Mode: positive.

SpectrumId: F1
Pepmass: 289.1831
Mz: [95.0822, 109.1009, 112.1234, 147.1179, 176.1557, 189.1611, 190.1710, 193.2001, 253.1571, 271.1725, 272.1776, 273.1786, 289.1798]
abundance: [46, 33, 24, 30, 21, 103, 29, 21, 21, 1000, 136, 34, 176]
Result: C15H29O3S+; most likely C15H28O3S as [M+H]+. No structure assigned. A better scan would help confirm this. Confidence 0.74. Retention time: 269 s.
Assigned peaks: 271.1725 C15H27O2S+ (H2O lost) | 289.1798 C15H29O3S+ precursor

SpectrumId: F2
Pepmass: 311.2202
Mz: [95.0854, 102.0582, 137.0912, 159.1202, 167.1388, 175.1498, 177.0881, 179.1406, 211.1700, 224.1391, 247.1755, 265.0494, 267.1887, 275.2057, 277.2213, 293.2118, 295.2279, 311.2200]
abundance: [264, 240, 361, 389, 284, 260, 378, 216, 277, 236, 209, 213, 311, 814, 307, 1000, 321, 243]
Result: Ion formula probably C18H31O4+. A better scan would help confirm this. Retention time: 269 s.

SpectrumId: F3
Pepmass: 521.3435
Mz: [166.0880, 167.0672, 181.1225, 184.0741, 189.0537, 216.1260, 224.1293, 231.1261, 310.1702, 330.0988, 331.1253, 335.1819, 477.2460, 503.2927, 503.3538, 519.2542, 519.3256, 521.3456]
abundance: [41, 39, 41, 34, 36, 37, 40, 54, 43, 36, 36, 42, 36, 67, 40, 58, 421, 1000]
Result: Ion formula probably C28H50NaO7+. Retention time: 269 s.

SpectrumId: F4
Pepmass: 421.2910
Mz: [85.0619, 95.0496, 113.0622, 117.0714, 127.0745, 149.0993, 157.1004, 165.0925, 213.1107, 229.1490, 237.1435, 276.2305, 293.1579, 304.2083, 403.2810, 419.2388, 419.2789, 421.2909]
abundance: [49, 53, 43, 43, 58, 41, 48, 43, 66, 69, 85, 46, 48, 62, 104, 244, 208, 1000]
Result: Neutral losses: H2O to 403.2810. Small ions: 157.1004 C12H13+. Retention time: 271 s.

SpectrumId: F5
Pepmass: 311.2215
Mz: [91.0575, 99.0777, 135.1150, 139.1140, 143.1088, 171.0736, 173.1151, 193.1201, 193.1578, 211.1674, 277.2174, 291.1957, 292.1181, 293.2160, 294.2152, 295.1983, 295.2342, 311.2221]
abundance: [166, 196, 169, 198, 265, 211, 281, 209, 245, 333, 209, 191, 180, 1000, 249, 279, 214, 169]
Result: Ion formula probably C18H31O4+. Some main peaks are unassigned, so the spectrum may be mixed. Retention time: 271 s.

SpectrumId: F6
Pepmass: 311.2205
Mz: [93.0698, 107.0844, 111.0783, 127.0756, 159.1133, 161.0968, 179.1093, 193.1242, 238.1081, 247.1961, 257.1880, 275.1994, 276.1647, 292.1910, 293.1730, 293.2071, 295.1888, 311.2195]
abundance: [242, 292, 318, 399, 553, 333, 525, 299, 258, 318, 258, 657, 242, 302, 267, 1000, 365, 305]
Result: C18H31O4+; most likely C18H30O4 as [M+H]+. No structure assigned. Some main peaks are unassigned, so the spectrum may be mixed. Retention time: 272 s.

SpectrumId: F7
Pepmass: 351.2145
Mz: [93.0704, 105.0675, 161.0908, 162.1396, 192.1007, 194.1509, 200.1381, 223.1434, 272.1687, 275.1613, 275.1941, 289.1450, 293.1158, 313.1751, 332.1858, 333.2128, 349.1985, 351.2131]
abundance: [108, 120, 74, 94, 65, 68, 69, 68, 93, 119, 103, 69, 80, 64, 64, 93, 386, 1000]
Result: Small ions: 161.0908 C6H13N2O3+, 93.0704 C7H9+. Retention time: 272 s.

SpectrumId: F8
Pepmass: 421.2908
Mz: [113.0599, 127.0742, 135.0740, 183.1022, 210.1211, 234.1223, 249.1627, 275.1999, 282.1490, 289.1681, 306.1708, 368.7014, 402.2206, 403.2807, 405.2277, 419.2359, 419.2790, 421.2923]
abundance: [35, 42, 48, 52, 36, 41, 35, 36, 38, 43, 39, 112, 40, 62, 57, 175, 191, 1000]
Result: Neutral losses: H2O to 403.2807. Small ions: 113.0599 C6H9O2+. Retention time: 272 s.

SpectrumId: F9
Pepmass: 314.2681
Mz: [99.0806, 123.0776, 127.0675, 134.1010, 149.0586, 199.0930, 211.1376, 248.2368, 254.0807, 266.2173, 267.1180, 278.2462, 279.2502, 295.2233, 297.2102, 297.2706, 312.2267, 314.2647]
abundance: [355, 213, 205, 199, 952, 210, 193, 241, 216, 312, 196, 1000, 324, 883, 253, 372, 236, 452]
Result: Ion formula C18H36NO3+; adduct and structure open. Some main peaks are unassigned, so the spectrum may be mixed. Retention time: 273 s.

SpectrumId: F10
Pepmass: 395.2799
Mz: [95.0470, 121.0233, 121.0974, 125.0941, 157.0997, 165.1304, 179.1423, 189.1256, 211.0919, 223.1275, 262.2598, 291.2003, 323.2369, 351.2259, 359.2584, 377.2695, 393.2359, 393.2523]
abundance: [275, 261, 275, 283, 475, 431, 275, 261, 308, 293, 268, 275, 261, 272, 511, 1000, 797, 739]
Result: Neutral losses: H2O to 377.2695, 2 H2O to 359.2584. Retention time: 273 s.

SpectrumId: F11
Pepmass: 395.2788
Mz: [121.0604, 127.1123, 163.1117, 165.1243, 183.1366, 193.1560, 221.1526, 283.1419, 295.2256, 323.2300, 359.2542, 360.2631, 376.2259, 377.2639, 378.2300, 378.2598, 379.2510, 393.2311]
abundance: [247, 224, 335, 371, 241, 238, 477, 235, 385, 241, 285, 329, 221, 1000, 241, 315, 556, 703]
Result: Ion formula probably C23H39O5+. Retention time: 275 s.

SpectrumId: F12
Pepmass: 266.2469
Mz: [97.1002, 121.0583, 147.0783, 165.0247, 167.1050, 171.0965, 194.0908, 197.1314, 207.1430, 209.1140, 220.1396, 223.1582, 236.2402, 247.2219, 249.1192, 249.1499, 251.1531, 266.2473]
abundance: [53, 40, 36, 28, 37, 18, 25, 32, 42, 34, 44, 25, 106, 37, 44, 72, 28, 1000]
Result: Ion formula C17H32NO+; adduct and structure open. A better scan would help confirm this. Retention time: 276 s.

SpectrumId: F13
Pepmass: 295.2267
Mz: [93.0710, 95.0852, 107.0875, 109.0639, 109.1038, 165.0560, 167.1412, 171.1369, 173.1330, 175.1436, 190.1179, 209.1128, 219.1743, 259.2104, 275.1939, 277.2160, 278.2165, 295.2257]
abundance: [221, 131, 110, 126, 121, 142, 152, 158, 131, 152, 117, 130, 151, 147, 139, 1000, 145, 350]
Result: Ion formula C18H31O3+; adduct and structure open. Retention time: 279 s.

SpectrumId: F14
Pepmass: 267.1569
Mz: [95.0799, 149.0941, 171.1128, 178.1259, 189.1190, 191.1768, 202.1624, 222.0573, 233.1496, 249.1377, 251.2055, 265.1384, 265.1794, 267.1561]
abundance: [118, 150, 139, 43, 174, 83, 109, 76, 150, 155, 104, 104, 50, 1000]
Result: Ion formula probably C13H24NaO4+. A better scan would help confirm this. Retention time: 279 s.

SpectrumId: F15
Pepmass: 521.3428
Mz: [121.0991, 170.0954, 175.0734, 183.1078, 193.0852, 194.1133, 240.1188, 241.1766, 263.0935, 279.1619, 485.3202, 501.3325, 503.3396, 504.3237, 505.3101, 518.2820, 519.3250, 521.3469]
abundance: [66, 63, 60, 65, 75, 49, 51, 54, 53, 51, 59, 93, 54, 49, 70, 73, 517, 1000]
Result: Neutral losses: 2 H2O to 485.3202. Small ions: 170.0954 C12H12N+. Retention time: 279 s.

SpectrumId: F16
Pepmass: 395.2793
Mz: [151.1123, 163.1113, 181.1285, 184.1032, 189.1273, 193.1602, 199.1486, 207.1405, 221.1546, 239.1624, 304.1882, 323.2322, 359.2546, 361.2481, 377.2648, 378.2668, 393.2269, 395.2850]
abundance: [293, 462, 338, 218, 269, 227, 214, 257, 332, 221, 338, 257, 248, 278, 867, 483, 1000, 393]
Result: Ion formula probably C23H39O5+. A better scan would help confirm this. Some main peaks are unassigned, so the spectrum may be mixed. Retention time: 280 s.

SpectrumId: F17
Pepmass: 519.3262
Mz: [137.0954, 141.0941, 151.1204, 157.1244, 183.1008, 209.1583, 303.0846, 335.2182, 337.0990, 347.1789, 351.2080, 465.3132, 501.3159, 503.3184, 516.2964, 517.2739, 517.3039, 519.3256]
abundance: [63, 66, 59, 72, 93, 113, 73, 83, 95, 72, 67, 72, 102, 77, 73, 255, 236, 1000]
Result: Ion formula probably C28H48NaO7+. A better scan would help confirm this. Retention time: 281 s.

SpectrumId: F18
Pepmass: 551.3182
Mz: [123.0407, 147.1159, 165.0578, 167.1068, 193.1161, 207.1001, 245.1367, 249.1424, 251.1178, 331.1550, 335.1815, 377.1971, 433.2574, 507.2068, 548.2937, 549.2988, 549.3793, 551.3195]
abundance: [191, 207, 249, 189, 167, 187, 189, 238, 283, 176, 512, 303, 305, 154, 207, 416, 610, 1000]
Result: Small ions: 167.1068 C10H15O2+, 147.1159 C11H15+. Retention time: 281 s.

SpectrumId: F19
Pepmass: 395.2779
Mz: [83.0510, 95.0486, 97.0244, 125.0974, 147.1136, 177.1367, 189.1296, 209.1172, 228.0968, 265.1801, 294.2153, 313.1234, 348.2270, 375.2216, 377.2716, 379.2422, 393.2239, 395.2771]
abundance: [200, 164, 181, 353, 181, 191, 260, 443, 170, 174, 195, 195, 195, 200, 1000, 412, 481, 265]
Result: Ion formula probably C23H39O5+. Some main peaks are unassigned, so the spectrum may be mixed. Retention time: 282 s.

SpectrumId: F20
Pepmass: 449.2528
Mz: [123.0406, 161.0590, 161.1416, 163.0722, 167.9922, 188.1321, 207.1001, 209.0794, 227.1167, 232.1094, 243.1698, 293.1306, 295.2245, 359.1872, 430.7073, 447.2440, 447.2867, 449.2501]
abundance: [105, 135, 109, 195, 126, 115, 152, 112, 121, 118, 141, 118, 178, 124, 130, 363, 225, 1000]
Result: No confident match or formula. Retention time: 282 s.

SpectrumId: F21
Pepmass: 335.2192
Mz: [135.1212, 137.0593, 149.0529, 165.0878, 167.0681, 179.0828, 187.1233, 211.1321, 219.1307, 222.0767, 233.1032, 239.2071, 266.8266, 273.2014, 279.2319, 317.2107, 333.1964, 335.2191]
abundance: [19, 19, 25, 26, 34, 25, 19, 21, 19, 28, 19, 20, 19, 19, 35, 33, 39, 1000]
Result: Ion formula probably C20H31O4+. A better scan would help confirm this. Retention time: 283 s.

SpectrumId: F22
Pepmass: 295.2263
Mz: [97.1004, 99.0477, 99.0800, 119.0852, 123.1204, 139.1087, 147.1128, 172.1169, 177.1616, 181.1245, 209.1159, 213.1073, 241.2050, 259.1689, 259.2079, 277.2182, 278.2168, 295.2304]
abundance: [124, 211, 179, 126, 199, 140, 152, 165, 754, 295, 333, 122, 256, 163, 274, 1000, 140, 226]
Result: Ion formula probably C18H31O3+. Some main peaks are unassigned, so the spectrum may be mixed. Retention time: 283 s.

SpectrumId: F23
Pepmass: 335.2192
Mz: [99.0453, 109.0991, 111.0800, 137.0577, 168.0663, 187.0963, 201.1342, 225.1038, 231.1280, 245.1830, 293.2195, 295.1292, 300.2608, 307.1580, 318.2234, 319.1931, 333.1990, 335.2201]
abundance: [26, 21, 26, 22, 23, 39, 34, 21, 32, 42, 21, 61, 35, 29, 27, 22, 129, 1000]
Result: Ion formula C20H31O4+; adduct and structure open. A better scan would help confirm this. Retention time: 285 s.

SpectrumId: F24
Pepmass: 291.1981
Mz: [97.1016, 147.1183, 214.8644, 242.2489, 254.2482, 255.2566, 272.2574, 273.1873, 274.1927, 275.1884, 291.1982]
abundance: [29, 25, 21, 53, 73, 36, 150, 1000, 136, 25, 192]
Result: Ion formula probably C15H31O3S+. Confidence 0.50. Retention time: 286 s.
Assigned peaks: 273.1873 C15H29O2S+ (H2O lost) | 291.1982 C15H31O3S+ precursor

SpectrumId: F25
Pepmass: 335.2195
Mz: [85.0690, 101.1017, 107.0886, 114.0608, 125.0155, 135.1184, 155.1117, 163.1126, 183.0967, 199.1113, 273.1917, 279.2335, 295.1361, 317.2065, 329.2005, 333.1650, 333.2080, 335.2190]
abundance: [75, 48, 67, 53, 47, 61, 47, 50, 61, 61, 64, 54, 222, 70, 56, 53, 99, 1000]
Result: Ion formula probably C20H31O4+. A better scan would help confirm this. Retention time: 286 s.

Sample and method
Sample origin: Homo sapiens
Mass spectrometer: maXis
Preparation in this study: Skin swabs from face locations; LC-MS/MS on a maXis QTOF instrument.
Time: day 1, 8 hours after first use
Treatment: Colgate facial cleanser
Material: facial skin swab
Study: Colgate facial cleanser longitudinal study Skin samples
